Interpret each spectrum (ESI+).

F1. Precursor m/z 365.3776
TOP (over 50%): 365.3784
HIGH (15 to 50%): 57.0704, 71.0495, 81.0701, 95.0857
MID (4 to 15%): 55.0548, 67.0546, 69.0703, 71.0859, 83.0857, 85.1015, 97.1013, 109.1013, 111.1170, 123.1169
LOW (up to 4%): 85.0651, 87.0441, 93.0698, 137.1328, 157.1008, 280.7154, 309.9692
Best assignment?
Assigned ions: 71.0495 C4H7O+, 57.0704 C4H9+. Best ion formula, uncertain: C25H49O+. Observed at 6.9 min.
Structure candidates for C25H48O [M+H]+, most likely first: CCCCCCCCCCCCCCCCCCCCCC=CC(C)=O (in silico): 8%; CC=CC(=O)CCCCCCCCCCCCCCCCCCCCC (in silico): 4%; not listed: 88%

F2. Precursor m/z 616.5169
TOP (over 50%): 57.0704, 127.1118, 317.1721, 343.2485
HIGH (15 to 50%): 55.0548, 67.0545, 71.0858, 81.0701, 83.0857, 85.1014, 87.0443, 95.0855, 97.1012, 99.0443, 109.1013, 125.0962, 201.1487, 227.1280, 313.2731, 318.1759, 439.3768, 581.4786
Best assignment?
Losses from the precursor: H2O + NH3 to 581.4786. Fragments with one fitting formula: 109.1013 C8H13+, 97.1012 C7H13+, 95.0855 C7H11+, 81.0701 C6H9+, 57.0704 C4H9+. Observed at 6.8 min.

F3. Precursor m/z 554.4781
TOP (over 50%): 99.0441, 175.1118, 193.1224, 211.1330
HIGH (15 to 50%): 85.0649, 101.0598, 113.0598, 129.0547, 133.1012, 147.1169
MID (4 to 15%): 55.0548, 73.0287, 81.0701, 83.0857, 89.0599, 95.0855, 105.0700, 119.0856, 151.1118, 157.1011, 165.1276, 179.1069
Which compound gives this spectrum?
Best ion formula, uncertain: C33H64NO5+. This scan alone may not settle the call. Observed at 6.9 min.

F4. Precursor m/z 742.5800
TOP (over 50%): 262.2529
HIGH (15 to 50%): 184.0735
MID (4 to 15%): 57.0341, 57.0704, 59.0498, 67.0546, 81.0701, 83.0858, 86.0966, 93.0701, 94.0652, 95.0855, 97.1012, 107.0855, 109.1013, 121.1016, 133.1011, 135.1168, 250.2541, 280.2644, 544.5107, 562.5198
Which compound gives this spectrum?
Fragments with one fitting formula: 95.0855 C7H11+, 93.0701 C7H9+, 81.0701 C6H9+, 59.0498 C3H7O+, 57.0341 C3H5O+. Observed at 6.9 min.

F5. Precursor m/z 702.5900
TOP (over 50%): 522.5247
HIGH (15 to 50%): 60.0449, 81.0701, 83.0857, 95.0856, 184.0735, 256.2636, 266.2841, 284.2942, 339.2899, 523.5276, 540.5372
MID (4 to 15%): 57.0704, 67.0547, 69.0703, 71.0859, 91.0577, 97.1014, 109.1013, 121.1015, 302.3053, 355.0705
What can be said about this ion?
Ion C40H80NO8+, likely [M+H]+ of C40H79NO8; structure open. Observed at 7.0 min.

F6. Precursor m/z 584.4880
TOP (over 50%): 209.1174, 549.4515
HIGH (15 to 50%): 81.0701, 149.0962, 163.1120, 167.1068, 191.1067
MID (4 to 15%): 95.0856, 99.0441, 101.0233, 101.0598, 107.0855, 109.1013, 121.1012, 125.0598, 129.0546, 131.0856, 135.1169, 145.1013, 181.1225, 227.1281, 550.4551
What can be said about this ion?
Formula candidates: C34H66NO6+ (96% of fragment height). If right, neutral C34H62O6, [M+NH4]+. Under C34H66NO6+: fragment formulas: 549.4515 C34H61O5+, 209.1174 C12H17O3+, 191.1067 C12H15O2+, 167.1068 C10H15O2+, 149.0962 C10H13O+, 81.0701 C6H9+. Losses from the precursor: H2O + NH3 to 549.4515. Observed at 6.9 min.

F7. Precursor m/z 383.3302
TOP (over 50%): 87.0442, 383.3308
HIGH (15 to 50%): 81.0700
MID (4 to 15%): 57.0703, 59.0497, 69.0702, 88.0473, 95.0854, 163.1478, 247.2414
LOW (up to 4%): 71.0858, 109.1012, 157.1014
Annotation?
Fragment formulas: 95.0854 C7H11+, 81.0700 C6H9+, 59.0497 C3H7O+, 57.0703 C4H9+. Composition C27H43O+; not identified further. Observed at 6.8 min.

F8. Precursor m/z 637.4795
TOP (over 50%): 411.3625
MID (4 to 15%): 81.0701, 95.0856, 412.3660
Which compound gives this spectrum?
Formula candidates: C36H65N2O7+ (100% of fragment height). Fragments with one fitting formula: 81.0701 C6H9+. Observed at 6.8 min.

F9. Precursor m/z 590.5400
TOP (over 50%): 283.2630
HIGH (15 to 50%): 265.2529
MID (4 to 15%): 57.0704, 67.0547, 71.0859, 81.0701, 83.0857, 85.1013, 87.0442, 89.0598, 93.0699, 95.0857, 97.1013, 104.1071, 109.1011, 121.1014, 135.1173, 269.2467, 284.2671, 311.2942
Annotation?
Fragments with one fitting formula: 104.1071 C5H14NO+, 95.0857 C7H11+, 89.0598 C4H9O2+, 87.0442 C4H7O2+, 57.0704 C4H9+. Observed at 7.0 min.

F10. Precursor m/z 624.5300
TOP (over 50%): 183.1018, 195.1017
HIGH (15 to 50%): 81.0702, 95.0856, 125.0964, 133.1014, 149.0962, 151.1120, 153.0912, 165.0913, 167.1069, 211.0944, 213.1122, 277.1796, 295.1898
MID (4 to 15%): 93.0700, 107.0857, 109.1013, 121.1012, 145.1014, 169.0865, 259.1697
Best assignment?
Fragments with one fitting formula: 145.1014 C11H13+, 109.1013 C8H13+, 95.0856 C7H11+, 93.0700 C7H9+, 81.0702 C6H9+. Observed at 6.9 min.

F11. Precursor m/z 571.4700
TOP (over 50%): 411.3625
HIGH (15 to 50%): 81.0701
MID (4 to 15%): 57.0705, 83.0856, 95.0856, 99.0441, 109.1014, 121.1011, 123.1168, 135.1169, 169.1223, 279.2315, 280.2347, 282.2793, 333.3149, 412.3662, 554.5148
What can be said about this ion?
Best ion formula, uncertain: C37H63O4+. This spectrum alone may not be enough to confirm it. Observed at 6.9 min.

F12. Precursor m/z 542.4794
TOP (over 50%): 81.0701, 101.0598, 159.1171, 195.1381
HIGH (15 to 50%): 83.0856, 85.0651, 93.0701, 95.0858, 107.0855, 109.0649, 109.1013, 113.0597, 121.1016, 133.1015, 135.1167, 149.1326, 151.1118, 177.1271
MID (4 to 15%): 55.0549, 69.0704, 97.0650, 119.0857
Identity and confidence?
Formula candidates: C32H64NO5+ (100% of fragment height). If right, neutral C32H60O5, [M+NH4]+. Fragments with one fitting formula: 159.1171 C12H15+, 149.1326 C11H17+, 95.0858 C7H11+, 85.0651 C5H9O+, 81.0701 C6H9+. Observed at 6.8 min.

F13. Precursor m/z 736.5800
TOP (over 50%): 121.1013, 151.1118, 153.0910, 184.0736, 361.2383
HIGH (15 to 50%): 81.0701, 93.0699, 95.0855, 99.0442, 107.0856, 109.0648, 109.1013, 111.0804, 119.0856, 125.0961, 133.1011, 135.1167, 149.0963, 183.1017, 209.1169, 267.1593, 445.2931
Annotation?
Fragments with one fitting formula: 109.1013 C8H13+, 107.0856 C8H11+, 95.0855 C7H11+, 93.0699 C7H9+, 81.0701 C6H9+. Observed at 6.9 min.

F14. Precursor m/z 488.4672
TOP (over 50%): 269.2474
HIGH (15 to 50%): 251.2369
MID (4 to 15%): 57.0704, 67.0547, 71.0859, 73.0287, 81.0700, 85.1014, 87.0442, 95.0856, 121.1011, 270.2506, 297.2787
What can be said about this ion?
Formula candidates: C29H62NO4+ (70% of fragment height). Fragments with one fitting formula: 95.0856 C7H11+, 87.0442 C4H7O2+, 73.0287 C3H5O2+, 71.0859 C5H11+, 57.0704 C4H9+. Observed at 6.8 min.

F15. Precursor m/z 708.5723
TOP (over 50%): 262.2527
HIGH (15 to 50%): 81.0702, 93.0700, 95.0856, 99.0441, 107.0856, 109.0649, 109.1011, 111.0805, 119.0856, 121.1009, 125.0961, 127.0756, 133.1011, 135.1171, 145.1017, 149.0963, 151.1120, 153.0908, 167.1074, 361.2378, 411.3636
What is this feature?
Formula candidates: C49H74NO2+ (96% of fragment height). Fragments with one fitting formula: 145.1017 C11H13+, 119.0856 C9H11+, 107.0856 C8H11+, 95.0856 C7H11+, 81.0702 C6H9+. Observed at 6.9 min.

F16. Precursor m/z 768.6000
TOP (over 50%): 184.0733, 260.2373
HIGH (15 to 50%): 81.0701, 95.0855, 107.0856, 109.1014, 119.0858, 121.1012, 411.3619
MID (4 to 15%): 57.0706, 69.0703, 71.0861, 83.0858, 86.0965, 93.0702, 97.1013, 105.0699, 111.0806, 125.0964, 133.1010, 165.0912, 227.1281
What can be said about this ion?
Fragments with one fitting formula: 119.0858 C9H11+, 109.1014 C8H13+, 107.0856 C8H11+, 95.0855 C7H11+, 81.0701 C6H9+. Observed at 6.8 min.

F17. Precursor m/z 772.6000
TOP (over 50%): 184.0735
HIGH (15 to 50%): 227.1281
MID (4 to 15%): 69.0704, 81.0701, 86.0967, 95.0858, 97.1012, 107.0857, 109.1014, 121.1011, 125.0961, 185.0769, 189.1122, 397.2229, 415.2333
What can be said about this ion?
Fragments with one fitting formula: 109.1014 C8H13+, 97.1012 C7H13+, 95.0858 C7H11+, 86.0967 C5H12N+, 81.0701 C6H9+. Observed at 6.9 min.

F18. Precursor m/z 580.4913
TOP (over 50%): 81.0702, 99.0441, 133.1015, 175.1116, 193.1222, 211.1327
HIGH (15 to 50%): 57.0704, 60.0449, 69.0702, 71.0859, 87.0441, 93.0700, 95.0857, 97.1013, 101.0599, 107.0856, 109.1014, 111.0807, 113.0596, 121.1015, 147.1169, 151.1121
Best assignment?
Formula candidates: C35H66NO5+ (100% of fragment height). Under C35H66NO5+: fragment formulas: 193.1222 C12H17O2+, 99.0441 C5H7O2+. Observed at 6.9 min.

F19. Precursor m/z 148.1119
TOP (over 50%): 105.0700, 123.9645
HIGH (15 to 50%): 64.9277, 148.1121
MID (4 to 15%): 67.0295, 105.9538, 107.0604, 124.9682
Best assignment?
Composition C10H14N+; not identified further. This scan alone may not settle the call. Some main peaks are unassigned, so the spectrum may be mixed. Observed at 6.9 min.

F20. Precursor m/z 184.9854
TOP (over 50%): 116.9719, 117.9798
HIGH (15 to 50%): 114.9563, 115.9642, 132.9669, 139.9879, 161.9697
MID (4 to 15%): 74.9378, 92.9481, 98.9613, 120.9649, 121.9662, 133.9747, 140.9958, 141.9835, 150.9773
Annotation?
Reads as inorganic or metal-containing ion. Observed at 6.9 min.

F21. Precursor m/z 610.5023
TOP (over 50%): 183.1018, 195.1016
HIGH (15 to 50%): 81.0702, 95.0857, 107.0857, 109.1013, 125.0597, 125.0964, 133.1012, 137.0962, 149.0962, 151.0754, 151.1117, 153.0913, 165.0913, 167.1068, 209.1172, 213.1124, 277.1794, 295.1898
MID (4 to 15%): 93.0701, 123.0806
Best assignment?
Formula candidates: C36H68NO6+ (100% of fragment height). If right, neutral C36H64O6, [M+NH4]+. Fragments with one fitting formula: 109.1013 C8H13+, 107.0857 C8H11+, 95.0857 C7H11+, 93.0701 C7H9+, 81.0702 C6H9+. Observed at 6.8 min.

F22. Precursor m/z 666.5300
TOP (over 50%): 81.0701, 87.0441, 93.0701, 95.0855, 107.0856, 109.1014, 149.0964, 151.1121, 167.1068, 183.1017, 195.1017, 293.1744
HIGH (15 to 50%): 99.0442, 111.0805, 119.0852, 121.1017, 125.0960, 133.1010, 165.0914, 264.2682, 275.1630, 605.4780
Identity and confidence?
Best ion formula, uncertain: C39H72NO7+. This scan alone may not settle the call. Observed at 6.8 min.

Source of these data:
Species: Homo sapiens
MS platform: Q Exactive
Preparation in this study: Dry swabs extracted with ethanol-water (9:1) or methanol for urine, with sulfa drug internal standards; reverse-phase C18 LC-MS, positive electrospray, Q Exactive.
Sample: material: vagina; method: C18 positive ESI, Q Exactive; clinical group: healthy; extract: ethanol-water (9:1)
Project: Amerindians UrbanizationGradient
Accession: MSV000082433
